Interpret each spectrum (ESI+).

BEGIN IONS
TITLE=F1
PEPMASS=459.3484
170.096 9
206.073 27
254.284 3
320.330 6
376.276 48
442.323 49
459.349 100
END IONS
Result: Neutral losses: NH3 to 442.323. Tentative composition C29H48ClN2+. (p = 0.50). Retention 48.2 min.

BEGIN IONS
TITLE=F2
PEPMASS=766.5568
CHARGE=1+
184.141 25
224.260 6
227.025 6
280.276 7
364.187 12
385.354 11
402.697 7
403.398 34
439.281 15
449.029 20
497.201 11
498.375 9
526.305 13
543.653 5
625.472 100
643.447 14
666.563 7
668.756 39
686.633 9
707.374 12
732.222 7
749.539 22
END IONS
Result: Tentative composition C40H81NO10P+. This scan alone may not settle the call. Retention 49.1 min.

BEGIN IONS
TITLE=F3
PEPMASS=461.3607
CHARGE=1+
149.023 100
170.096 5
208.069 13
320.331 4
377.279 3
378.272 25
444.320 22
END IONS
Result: Ion C29H49O4+, likely [M+H]+ of C29H48O4; structure open. Likely class: Benzene and substituted derivatives. (p = 0.95). Retention 48.2 min.
Candidates for C29H48O4 [M+H]+, with the chance of each: 1-O-decyl 2-O-undecyl benzene-1,2-dicarboxylate, CCCCCCCCCCCOC(=O)c1ccccc1C(=O)OCCCCCCCCCC (16%); CCCCCCCCCCCCCCOC(=O)c1ccccc1C(=O)OC(C(C)C)C(C)C (11%); 2-O-heptan-2-yl 1-O-tetradecyl benzene-1,2-dicarboxylate, CCCCCCCCCCCCCCOC(=O)c1ccccc1C(=O)OC(C)CCCCC (9%); CCCCCCCCCCCCCCOC(=O)c1ccccc1C(=O)OC(C)CCC(C)C (5%); 1-O-octyl 2-O-tridecyl benzene-1,2-dicarboxylate, CCCCCCCCCCCCCOC(=O)c1ccccc1C(=O)OCCCCCCCC (4%); not listed (55%)

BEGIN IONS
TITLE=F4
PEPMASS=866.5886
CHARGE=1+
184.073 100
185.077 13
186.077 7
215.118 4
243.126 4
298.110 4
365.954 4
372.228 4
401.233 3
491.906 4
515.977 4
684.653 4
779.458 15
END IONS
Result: Tentative composition C48H85NO10P+. (p = 0.71). Retention 48.5 min.

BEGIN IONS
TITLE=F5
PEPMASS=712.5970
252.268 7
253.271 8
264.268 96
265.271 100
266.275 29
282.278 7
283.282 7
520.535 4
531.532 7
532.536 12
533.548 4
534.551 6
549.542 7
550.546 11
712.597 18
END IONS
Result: Neutral losses: C6H10O5 to 550.546, C6H12O6 to 532.536. No formula scored well. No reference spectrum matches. Retention 48.3 min.

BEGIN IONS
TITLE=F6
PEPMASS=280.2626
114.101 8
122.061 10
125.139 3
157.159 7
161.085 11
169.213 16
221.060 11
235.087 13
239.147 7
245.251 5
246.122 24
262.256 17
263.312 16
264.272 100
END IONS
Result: Composition C18H34NO+; not identified further. This scan alone may not settle the call. Much of the strong signal is not assigned to this ion. Retention 48.2 min.

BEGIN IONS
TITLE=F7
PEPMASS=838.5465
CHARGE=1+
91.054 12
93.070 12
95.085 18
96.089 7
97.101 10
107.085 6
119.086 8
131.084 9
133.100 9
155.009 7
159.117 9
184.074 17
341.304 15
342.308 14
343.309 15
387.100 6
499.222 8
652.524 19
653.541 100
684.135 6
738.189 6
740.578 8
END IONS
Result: A weak lead: PS 40:6, C46H78NO10P, [M+H]+. The selected precursor is its M+2 isotope peak. (p = 0.62). Retention 48.8 min.

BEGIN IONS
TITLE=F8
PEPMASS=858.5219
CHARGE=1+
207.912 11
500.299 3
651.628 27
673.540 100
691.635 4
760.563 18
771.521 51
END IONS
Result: Ion C46H78NNaO10P+, likely [M+Na]+ of C46H78NO10P; structure open. Likely class: Glycerophospholipids. This scan alone may not settle the call. (p = 0.91). Retention 49.1 min.

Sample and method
Organism: Mus musculus
MS platform: LTQ Orbitrap Velos
Study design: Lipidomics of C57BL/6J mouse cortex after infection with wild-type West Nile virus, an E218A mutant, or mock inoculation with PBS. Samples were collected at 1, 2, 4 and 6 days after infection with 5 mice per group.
Sample: treatment: wild-type West Nile virus; extract: MPLEx chloroform/methanol, lipid phase; strain: C57BL/6J; time: 2 days; material: brain cortex; method: LC-MS/MS lipidomics, positive mode, C18 150 mm
Title: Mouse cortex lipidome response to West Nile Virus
